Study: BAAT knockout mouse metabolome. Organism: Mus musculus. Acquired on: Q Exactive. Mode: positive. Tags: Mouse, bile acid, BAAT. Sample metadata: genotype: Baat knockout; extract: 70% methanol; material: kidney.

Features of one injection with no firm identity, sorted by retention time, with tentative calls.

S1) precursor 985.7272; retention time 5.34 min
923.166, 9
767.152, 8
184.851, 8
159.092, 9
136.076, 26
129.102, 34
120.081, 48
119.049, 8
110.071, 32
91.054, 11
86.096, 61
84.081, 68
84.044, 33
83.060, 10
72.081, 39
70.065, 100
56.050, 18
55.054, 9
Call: Fragments with one fitting formula: 159.092 C10H11N2+, 136.076 C8H10NO+, 129.102 C6H13N2O+, 120.081 C8H10N+, 110.071 C5H8N3+, 91.054 C7H7+, 86.096 C5H12N+, 84.081 C5H10N+, 84.044 C4H6NO+, 83.060 C4H7N2+, 72.081 C4H10N+, 70.065 C4H8N+, 56.050 C3H6N+, 55.054 C4H7+.

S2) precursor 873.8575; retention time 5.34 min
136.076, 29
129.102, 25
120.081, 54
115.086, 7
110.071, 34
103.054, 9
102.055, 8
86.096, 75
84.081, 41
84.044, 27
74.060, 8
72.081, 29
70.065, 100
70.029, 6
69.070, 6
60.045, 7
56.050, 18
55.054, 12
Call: Fragments with one fitting formula: 136.076 C8H10NO+, 129.102 C6H13N2O+, 120.081 C8H10N+, 115.086 C5H11N2O+, 110.071 C5H8N3+, 103.054 C8H7+, 102.055 C4H8NO2+, 86.096 C5H12N+, 84.081 C5H10N+, 84.044 C4H6NO+, 74.060 C3H8NO+, 72.081 C4H10N+, 70.065 C4H8N+, 70.029 C3H4NO+, 69.070 C5H9+, 60.045 C2H6NO+, 56.050 C3H6N+, 55.054 C4H7+.

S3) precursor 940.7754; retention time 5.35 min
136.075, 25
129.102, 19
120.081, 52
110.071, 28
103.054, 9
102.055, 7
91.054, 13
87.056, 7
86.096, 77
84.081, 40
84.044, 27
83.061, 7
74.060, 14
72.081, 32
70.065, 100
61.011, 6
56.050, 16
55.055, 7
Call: Fragments with one fitting formula: 136.075 C8H10NO+, 129.102 C6H13N2O+, 120.081 C8H10N+, 110.071 C5H8N3+, 103.054 C8H7+, 102.055 C4H8NO2+, 91.054 C7H7+, 87.056 C3H7N2O+, 86.096 C5H12N+, 84.081 C5H10N+, 84.044 C4H6NO+, 83.061 C4H7N2+, 74.060 C3H8NO+, 72.081 C4H10N+, 70.065 C4H8N+, 56.050 C3H6N+, 55.055 C4H7+.

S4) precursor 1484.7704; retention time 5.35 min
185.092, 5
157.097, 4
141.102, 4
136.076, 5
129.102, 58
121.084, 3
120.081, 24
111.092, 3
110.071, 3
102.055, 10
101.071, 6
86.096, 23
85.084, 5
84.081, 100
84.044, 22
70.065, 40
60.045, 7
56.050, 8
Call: Fragments with one fitting formula: 129.102 C6H13N2O+, 120.081 C8H10N+, 102.055 C4H8NO2+, 101.071 C4H9N2O+, 86.096 C5H12N+, 84.081 C5H10N+, 84.044 C4H6NO+, 70.065 C4H8N+, 60.045 C2H6NO+, 56.050 C3H6N+.

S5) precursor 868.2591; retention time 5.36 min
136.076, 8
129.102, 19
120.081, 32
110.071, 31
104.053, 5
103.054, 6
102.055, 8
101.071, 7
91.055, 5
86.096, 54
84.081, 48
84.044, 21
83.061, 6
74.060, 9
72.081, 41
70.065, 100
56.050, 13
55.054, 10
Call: Fragments with one fitting formula: 136.076 C8H10NO+, 129.102 C6H13N2O+, 120.081 C8H10N+, 110.071 C5H8N3+, 103.054 C8H7+, 102.055 C4H8NO2+, 101.071 C4H9N2O+, 91.055 C7H7+, 86.096 C5H12N+, 84.081 C5H10N+, 84.044 C4H6NO+, 83.061 C4H7N2+, 74.060 C3H8NO+, 72.081 C4H10N+, 70.065 C4H8N+, 56.050 C3H6N+, 55.054 C4H7+.

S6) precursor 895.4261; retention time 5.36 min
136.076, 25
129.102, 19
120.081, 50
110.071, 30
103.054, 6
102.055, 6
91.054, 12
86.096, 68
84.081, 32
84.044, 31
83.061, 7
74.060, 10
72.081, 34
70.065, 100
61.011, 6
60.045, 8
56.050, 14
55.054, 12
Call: Fragments with one fitting formula: 136.076 C8H10NO+, 129.102 C6H13N2O+, 120.081 C8H10N+, 110.071 C5H8N3+, 103.054 C8H7+, 102.055 C4H8NO2+, 91.054 C7H7+, 86.096 C5H12N+, 84.081 C5H10N+, 84.044 C4H6NO+, 83.061 C4H7N2+, 74.060 C3H8NO+, 72.081 C4H10N+, 70.065 C4H8N+, 60.045 C2H6NO+, 56.050 C3H6N+, 55.054 C4H7+.

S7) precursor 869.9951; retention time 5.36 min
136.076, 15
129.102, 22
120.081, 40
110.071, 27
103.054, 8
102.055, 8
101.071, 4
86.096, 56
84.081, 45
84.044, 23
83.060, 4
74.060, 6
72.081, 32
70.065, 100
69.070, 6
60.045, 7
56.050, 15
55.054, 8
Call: Fragments with one fitting formula: 136.076 C8H10NO+, 129.102 C6H13N2O+, 120.081 C8H10N+, 110.071 C5H8N3+, 103.054 C8H7+, 102.055 C4H8NO2+, 86.096 C5H12N+, 84.081 C5H10N+, 84.044 C4H6NO+, 74.060 C3H8NO+, 72.081 C4H10N+, 70.065 C4H8N+, 69.070 C5H9+, 60.045 C2H6NO+, 56.050 C3H6N+, 55.054 C4H7+.

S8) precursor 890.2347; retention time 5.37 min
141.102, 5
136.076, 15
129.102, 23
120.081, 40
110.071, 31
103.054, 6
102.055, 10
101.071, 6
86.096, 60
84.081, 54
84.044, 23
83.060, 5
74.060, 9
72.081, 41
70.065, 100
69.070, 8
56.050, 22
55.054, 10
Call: Fragments with one fitting formula: 141.102 C7H13N2O+, 136.076 C8H10NO+, 129.102 C6H13N2O+, 120.081 C8H10N+, 110.071 C5H8N3+, 103.054 C8H7+, 102.055 C4H8NO2+, 101.071 C4H9N2O+, 86.096 C5H12N+, 84.081 C5H10N+, 84.044 C4H6NO+, 83.060 C4H7N2+, 74.060 C3H8NO+, 72.081 C4H10N+, 70.065 C4H8N+, 69.070 C5H9+, 56.050 C3H6N+, 55.054 C4H7+.
